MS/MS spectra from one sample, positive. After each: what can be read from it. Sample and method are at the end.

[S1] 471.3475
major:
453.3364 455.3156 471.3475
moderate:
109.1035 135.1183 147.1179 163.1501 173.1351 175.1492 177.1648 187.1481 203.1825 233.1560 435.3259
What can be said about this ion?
Composition C30H47O4+; not identified further. Observed at 6.1 min.

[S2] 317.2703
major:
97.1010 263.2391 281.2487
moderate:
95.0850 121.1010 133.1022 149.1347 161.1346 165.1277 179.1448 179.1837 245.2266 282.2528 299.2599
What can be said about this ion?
Tentatively 10,12-dihydroxyoctadecanoic acid, CCCCCCC(O)CC(O)CCCCCCCCC(=O)O or a related isomer (C18H36O4, [M+H]+). Class: Fatty Acyls. Confidence 0.50. Observed at 5.9 min.
Assigned peaks: 95.0850 = C7H11+; 97.1010 = C7H13+; 121.1010 = C9H13+; 133.1022 = C10H13+; 165.1277 = C11H17O+; 245.2266 = C18H29+; 263.2391 = C18H31O+; 281.2487 = C18H33O2+; 299.2599 = C18H35O3+
Chance of each structure for C18H36O4 [M+H]+: 9,10-Dihydroxystearic acid, CCCCCCCCC(O)C(O)CCCCCCCC(=O)O (11%); 10,13-dihydroxyoctadecanoic acid, CCCCCC(O)CCC(O)CCCCCCCCC(=O)O (8%); 8,11-dihydroxyoctadecanoic acid, CCCCCCCC(O)CCC(O)CCCCCCC(=O)O (6%); 10,12-dihydroxyoctadecanoic acid, CCCCCCC(O)CC(O)CCCCCCCCC(=O)O (6%); 9,12-dihydroxy stearic acid, CCCCCCC(O)CCC(O)CCCCCCCC(=O)O (5%); none of these (64%)

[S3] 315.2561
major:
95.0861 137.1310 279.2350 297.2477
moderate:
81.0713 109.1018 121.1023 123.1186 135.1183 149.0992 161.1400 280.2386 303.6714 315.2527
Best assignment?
Ion formula probably C18H35O4+. A better scan would help confirm this. Observed at 6.1 min.

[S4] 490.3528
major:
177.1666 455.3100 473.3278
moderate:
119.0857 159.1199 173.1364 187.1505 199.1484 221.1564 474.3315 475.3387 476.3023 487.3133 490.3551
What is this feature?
Ion formula probably C29H48NO5+. Observed at 6.1 min.

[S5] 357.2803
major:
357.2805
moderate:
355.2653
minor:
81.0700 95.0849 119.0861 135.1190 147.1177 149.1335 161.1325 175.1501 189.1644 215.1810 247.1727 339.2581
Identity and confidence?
Composition C24H37O2+; not identified further. Observed at 5.8 min.

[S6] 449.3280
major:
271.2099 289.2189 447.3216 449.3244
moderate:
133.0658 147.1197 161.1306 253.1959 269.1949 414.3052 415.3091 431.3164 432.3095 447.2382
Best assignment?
Neutral losses: H2O to 431.3164. No confident formula. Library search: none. Observed at 6.1 min.

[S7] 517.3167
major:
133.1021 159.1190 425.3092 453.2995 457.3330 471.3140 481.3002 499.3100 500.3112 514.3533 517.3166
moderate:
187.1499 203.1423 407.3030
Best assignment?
Composition C30H45O7+; not identified further. Observed at 5.7 min.

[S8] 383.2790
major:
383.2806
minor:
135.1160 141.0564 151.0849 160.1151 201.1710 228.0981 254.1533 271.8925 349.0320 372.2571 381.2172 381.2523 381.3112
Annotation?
Ion formula probably C20H40NaO5+. Another ion of the same compound would help confirm this. Observed at 6.3 min.

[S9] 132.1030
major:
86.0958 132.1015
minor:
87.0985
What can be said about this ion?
Tentatively Leucine, CC(C)CC(N)C(=O)O or a related isomer (C6H13NO2, [M+H]+). Confidence 0.60. Observed at 6.3 min.
Assigned peaks: 86.0958 = C5H12N+; 132.1015 = C6H14NO2+ (precursor)
Chance of each structure for C6H13NO2 [M+H]+: Leucine, CC(C)CC(N)C(=O)O (60%); Isoleucine, CCC(C)C(N)C(=O)O (9%); none of these (31%)

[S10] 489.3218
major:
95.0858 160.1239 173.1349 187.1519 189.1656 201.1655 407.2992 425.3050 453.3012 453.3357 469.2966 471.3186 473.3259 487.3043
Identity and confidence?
Neutral losses: 2 H2O to 453.3012, CH2O2 + H2O to 425.3050. Low-mass fragments fit 95.0858 C7H11+. No confident formula. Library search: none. Observed at 5.9 min.

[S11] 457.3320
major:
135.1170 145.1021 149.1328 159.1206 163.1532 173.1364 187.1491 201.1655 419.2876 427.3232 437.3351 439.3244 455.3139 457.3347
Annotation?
Ion formula probably C29H45O4+. Observed at 5.8 min.

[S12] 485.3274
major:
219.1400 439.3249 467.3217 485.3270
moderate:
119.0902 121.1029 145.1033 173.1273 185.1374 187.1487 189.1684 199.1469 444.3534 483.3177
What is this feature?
Ion formula probably C30H45O5+. Some main peaks are unassigned, so the spectrum may be mixed. Observed at 5.8 min.

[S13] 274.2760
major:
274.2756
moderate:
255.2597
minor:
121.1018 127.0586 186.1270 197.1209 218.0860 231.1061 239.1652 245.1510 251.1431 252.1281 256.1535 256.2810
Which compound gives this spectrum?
Ion formula probably C16H36NO2+. A better scan would help confirm this. Observed at 5.8 min.

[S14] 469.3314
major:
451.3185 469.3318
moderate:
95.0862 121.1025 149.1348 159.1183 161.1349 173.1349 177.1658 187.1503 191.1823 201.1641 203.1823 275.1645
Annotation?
Ion formula probably C30H45O4+. Observed at 6.3 min.

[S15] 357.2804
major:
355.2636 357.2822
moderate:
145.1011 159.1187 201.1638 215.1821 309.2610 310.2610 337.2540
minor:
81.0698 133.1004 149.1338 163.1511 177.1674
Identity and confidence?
Composition C24H37O2+; not identified further. A better scan would help confirm this. Observed at 6.3 min.

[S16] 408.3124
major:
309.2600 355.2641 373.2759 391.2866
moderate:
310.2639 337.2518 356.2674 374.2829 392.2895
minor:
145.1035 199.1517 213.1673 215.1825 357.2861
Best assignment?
Tentatively 12-Ketolithocholic acid, CC(CCC(=O)O)C1CCC2C3CCC4CC(O)CCC4(C)C3CC(=O)C12C (C24H38O4, [M+NH4]+). Confidence 0.56. Observed at 6.3 min.
Assigned peaks: 309.2600 = C23H33+; 355.2641 = C24H35O2+; 373.2759 = C24H37O3+; 374.2829 = C24H38O3+•; 391.2866 = C24H39O4+
Chance of each structure for C24H38O4 [M+NH4]+: 12-Ketolithocholic acid, CC(CCC(=O)O)C1CCC2C3CCC4CC(O)CCC4(C)C3CC(=O)C12C (56%); 7beta-Hydroxy-12-oxo-5beta-cholan-24-oic Acid, CC(CCC(=O)O)C1CCC2C3C(O)CC4CCCCC4(C)C3CC(=O)C12C (7%); 3a,7k-chenodeoxy-cholic-acid, CC(CCC(=O)O)C1CCC2C3C(=O)CC4CC(O)CCC4(C)C3CCC12C (6%); none of these (31%)

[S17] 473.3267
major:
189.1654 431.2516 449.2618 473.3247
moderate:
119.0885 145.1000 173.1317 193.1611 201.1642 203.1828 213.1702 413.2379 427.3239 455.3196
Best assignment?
Ion formula probably C29H45O5+. Some main peaks are unassigned, so the spectrum may be mixed. Observed at 5.9 min.

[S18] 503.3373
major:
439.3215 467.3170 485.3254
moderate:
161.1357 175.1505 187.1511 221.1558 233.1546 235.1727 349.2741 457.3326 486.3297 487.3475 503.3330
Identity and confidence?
Composition C30H47O6+; not identified further. A better scan would help confirm this. Confidence 0.97. Observed at 5.7 min.
Assigned peaks: 233.1546 = C15H21O2+; 349.2741 = C22H37O3+; 439.3215 = C29H43O3+; 457.3326 = C29H45O4+; 467.3170 = C30H43O4+; 485.3254 = C30H45O5+; 503.3330 = C30H47O6+ (precursor)
Chance of each structure for C30H46O6 [M+H]+: Medicagenic acid, CC1(C)CCC2(C(=O)O)CCC3(C)C(=CCC4C5(C)CC(O)C(O)C(C)(C(=O)O)C5CCC43C)C2C1 (9%); CC1CCC2(C(=O)O)CCC3(C)C(=CCC4C56COC(O)(C(O)C5)C(C)(C)C6CCC43C)C2C1(C)O (3%); ilexgeninA, CC1CCC2(C(=O)O)CCC3(C)C(=CCC4C5(C)CCC(O)C(C)(C(=O)O)C5CCC43C)C2C1(C)O (3%); none of these (85%)

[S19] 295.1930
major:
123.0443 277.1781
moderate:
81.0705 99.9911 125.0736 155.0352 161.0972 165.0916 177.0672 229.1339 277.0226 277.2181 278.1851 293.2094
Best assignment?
Ion formula probably C17H27O4+. A better scan would help confirm this. Observed at 5.8 min.

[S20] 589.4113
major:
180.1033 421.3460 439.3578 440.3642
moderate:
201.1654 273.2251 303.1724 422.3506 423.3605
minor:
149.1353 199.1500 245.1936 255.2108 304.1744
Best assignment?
Composition C35H57O7+; not identified further. A better scan would help confirm this. Confidence 0.90. Observed at 6.0 min.
Assigned peaks: 199.1500 = C15H19+; 201.1654 = C15H21+; 255.2108 = C19H27+; 421.3460 = C30H45O+; 439.3578 = C30H47O2+; 440.3642 = C30H48O2+•

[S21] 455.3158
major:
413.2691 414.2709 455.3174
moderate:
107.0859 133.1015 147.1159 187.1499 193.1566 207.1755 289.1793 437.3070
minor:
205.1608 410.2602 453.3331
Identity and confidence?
Ion formula probably C29H43O4+. Confidence 0.58. Observed at 6.3 min.
Assigned peaks: 107.0859 = C8H11+; 133.1015 = C10H13+; 187.1499 = C14H19+; 207.1755 = C14H23O+; 289.1793 = C18H25O3+; 413.2691 = C26H37O4+; 437.3070 = C29H41O3+; 455.3174 = C29H43O4+ (precursor)

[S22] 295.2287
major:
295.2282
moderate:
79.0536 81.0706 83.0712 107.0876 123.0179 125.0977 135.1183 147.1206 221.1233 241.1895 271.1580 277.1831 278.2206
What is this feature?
Ion formula probably C18H31O3+. A better scan would help confirm this. Observed at 5.9 min.

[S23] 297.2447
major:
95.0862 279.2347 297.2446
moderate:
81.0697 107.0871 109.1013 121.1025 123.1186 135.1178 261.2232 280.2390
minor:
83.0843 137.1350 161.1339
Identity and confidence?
Composition C18H33O3+; not identified further. May be an in-source fragment. Observed at 6.2 min.

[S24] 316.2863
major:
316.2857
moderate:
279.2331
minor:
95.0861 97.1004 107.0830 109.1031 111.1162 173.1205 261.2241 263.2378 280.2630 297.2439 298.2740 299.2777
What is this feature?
Ion formula probably C18H38NO3+. Observed at 6.3 min.

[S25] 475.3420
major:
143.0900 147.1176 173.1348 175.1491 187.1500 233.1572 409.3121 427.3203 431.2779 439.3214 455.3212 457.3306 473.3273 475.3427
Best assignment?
Composition C29H47O5+; not identified further. Observed at 5.7 min.

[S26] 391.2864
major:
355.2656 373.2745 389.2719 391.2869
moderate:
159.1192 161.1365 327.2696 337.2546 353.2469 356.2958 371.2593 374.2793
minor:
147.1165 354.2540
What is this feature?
Composition C24H39O4+; not identified further. Observed at 6.0 min.

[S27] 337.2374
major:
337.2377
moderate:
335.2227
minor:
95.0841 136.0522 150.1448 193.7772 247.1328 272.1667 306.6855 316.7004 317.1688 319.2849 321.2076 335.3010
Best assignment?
Ion formula probably C18H34NaO4+. Another ion of the same compound would help confirm this. Observed at 6.1 min.

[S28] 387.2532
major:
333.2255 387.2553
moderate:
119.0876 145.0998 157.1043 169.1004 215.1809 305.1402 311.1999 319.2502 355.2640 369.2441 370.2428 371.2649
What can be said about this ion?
Ion formula probably C24H35O4+. Observed at 5.9 min.

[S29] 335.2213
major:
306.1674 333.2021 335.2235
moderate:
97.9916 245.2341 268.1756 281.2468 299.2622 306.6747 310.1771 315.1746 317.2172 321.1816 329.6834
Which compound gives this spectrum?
Ion formula probably C20H31O4+. A better scan would help confirm this. Some main peaks are unassigned, so the spectrum may be mixed. Observed at 6.1 min.

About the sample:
Species: Mus musculus
Instrument: maXis
Preparation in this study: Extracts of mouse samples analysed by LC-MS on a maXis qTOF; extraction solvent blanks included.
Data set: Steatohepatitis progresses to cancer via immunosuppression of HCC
Tags: HCC, NAFLD, NASH
